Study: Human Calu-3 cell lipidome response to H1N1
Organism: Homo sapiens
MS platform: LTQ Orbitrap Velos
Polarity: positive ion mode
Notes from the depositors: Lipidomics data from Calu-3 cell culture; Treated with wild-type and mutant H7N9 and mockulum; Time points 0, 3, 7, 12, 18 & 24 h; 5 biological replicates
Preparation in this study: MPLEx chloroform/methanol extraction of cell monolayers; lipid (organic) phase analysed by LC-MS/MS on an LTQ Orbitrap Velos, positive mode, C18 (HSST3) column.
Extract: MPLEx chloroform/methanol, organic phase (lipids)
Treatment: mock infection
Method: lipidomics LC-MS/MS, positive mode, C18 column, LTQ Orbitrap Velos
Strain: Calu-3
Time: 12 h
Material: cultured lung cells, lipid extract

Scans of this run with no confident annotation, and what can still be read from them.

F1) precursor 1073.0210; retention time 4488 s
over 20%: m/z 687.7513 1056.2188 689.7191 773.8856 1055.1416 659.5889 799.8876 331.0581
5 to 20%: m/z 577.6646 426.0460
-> Ion formula probably C69H134NO6+.

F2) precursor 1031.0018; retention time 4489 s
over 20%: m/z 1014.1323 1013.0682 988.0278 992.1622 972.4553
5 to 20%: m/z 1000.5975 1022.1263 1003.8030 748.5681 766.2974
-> Ion formula probably C67H130NO5+. What was isolated is the M+2 isotope of that ion.

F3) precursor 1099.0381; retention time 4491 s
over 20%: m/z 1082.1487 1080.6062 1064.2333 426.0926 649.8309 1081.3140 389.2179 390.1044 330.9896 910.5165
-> Ion formula probably C71H136NO6+.
